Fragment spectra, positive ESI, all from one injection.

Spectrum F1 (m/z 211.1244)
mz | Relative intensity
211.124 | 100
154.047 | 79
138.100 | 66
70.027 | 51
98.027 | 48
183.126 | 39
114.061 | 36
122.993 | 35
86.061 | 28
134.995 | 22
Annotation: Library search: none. No confident formula. Eluted at 4 s.

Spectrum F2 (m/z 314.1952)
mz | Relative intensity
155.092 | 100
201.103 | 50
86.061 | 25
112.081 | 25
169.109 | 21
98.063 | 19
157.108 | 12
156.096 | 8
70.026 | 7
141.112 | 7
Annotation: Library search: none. No confident formula. By mass alone: 157.108 C6H13N4O+, 155.092 C6H11N4O+. Eluted at 162 s.

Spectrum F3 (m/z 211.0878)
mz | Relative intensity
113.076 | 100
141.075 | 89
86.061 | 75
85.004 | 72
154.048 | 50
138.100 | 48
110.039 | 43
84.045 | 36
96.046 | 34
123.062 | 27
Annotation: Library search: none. No confident formula. Eluted at 48 s.

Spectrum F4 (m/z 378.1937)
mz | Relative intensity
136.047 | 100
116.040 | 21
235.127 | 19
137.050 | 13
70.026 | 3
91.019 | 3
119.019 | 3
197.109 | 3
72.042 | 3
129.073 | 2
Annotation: Likely magnesium adduct ion: MgC11H31N4O7Na+. (p = 0.76). Eluted at 99 s.

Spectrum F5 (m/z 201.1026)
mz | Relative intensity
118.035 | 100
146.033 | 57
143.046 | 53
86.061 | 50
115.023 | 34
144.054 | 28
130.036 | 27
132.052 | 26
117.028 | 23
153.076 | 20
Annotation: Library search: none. No confident formula. Eluted at 43 s.

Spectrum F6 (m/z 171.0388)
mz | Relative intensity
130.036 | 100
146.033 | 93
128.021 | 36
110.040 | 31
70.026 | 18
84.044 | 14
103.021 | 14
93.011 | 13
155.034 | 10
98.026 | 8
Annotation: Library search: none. No confident formula. By mass alone: 84.044 C4H6NO+. Eluted at 22 s.

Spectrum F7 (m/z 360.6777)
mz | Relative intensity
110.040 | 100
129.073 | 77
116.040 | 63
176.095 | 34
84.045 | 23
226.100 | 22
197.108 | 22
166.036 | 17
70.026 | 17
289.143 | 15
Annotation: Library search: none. No confident formula. Eluted at 107 s.

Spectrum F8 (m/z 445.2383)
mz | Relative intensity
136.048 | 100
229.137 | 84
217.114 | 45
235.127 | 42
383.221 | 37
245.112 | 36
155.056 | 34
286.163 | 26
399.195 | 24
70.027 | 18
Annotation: Likely magnesium adduct ion: MgC17H38N2O8Na+. (p = 0.53). Eluted at 204 s.

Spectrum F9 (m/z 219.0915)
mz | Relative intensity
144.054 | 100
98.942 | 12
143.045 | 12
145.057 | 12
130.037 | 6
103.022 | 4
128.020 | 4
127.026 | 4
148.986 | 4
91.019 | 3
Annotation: Reads as inorganic or metal-containing ion. This scan alone may not settle the call. (p = 0.78). Eluted at 100 s.

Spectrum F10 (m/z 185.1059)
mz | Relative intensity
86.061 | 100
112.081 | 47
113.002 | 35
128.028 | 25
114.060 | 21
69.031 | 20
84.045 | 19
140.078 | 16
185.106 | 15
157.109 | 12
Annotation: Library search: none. No confident formula. Eluted at 135 s.

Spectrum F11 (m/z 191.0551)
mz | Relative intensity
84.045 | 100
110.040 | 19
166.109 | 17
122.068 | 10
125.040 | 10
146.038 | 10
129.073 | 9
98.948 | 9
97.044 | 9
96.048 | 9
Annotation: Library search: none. No confident formula. By mass alone: 84.045 C4H6NO+. Eluted at 15 s.

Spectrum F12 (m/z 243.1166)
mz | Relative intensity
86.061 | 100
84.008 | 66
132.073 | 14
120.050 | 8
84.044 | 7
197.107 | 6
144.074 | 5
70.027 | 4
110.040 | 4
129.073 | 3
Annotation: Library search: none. No confident formula. By mass alone: 84.044 C4H6NO+, 84.008 C3H2NO2+. Eluted at 149 s.

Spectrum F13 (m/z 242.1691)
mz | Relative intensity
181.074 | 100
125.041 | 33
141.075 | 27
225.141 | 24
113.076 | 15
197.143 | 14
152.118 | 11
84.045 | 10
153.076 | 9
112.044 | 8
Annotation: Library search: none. No confident formula. Mass differences fit NH3 to 225.141. By mass alone: 152.118 C8H14N3+. Eluted at 32 s.

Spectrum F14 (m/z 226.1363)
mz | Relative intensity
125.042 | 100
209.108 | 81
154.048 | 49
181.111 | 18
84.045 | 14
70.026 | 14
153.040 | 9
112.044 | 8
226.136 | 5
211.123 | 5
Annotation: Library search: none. No confident formula. Mass differences fit NH3 to 209.108. Eluted at 17 s.

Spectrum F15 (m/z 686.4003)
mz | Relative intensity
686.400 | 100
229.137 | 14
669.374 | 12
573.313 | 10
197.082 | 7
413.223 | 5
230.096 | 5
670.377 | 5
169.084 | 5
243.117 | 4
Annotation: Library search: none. No confident formula. Mass differences fit NH3 to 669.374. Eluted at 178 s.

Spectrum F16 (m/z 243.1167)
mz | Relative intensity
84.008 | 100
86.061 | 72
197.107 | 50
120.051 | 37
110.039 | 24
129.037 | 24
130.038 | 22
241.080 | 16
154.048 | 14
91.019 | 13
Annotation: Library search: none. No confident formula. By mass alone: 84.008 C3H2NO2+. Eluted at 123 s.

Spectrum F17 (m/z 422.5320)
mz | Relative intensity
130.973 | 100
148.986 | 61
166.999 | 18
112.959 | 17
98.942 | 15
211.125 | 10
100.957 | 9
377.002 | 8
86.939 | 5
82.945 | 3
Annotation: Reads as inorganic or metal-containing ion. (p = 0.80). Eluted at 5 s.

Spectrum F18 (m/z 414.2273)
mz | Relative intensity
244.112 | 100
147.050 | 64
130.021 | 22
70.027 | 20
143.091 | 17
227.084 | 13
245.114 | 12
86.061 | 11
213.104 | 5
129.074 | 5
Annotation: Likely magnesium adduct ion: MgC18H36N3O4S+. (p = 0.63). Eluted at 67 s.

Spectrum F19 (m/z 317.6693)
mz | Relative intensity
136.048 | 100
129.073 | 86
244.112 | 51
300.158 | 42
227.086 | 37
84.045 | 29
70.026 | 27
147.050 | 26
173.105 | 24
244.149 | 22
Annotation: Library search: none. No confident formula. By mass alone: 84.045 C4H6NO+. Eluted at 125 s.

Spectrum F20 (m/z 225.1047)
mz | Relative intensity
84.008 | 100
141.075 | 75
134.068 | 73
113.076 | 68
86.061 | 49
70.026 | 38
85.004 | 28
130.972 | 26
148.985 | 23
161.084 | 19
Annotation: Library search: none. No confident formula. Eluted at 66 s.

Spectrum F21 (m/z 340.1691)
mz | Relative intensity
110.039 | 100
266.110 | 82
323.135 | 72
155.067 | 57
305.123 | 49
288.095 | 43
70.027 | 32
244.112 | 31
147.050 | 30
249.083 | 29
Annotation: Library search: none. No confident formula. Eluted at 72 s.

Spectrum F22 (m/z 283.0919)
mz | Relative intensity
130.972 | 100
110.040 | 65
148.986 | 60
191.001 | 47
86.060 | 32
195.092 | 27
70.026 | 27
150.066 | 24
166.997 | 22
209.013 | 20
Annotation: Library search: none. No confident formula. By mass alone: 86.060 C4H8NO+. Eluted at 88 s.

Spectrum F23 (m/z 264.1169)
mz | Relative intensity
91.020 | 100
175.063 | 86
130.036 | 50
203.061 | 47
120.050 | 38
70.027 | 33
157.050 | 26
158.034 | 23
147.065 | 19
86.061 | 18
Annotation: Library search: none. No confident formula. By mass alone: 86.061 C4H8NO+. Eluted at 74 s.

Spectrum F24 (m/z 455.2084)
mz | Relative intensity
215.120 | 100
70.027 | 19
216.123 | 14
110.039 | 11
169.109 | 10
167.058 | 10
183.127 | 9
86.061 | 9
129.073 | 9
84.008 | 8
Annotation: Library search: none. No confident formula. By mass alone: 84.008 C3H2NO2+. Eluted at 142 s.

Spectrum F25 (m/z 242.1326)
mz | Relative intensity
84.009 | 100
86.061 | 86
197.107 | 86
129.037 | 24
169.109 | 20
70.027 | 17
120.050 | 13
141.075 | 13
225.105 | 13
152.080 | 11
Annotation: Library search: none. No confident formula. Mass differences fit NH3 to 225.105. Eluted at 71 s.

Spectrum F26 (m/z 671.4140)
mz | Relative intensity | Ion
473.271 | 100 | C20H37N6O7+
474.275 | 32 | 
376.215 | 24 | C24H28N2O2+•
245.112 | 15 | C8H15N5O4+•
217.114 | 13 | 
279.156 | 11 | C12H19N6O2+
360.183 | 9 | C21H22N5O+
120.051 | 8 | 
377.218 | 6 | 
342.171 | 5 | C21H20N5+
Annotation: Best ion formula, uncertain: C35H55N6O7+. This spectrum alone may not be enough to confirm it. (p = 0.53). Eluted at 208 s.

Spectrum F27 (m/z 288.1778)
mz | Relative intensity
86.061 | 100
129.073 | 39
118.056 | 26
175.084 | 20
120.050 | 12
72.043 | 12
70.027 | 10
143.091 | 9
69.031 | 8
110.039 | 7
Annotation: Likely magnesium adduct ion: MgC11H26N3O4+. (p = 0.55). Eluted at 142 s.

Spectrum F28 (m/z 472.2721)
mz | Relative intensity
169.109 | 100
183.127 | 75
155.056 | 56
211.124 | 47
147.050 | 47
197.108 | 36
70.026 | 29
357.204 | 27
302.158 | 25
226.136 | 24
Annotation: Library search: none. No confident formula. Eluted at 149 s.

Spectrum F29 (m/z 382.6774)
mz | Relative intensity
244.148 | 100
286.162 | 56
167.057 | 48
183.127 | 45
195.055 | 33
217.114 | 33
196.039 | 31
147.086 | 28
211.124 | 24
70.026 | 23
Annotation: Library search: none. No confident formula. Eluted at 134 s.

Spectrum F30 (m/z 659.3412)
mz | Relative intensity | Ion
344.171 | 100 | 
227.085 | 46 | C18H11+
169.073 | 36 | C8H11NO3+•
659.340 | 28 | C32H47N6O9+ (precursor)
141.075 | 22 | 
199.087 | 22 | C12H11N2O+
345.174 | 18 | 
229.100 | 17 | 
120.051 | 15 | 
491.246 | 13 | C19H35N6O9+
Annotation: Best ion formula, uncertain: C32H47N6O9+. This spectrum alone may not be enough to confirm it. (p = 0.68). Eluted at 182 s.
Ranked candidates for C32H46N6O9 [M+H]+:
  CC(N)C(=O)N1CCCC1C(=O)NC(Cc1ccccc1)C(=O)N1CCCC1C(=O)NC(CCC(=O)O)C(=O)NC(C(=O)O)C(C)C (in silico), p=0.15
  none of these, p=0.85

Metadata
Species: Staphylococcus sp.
Instrument: impact HD
Sample: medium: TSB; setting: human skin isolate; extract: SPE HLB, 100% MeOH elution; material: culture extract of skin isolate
Data set: Human Skin Microbiome Isolates
MassIVE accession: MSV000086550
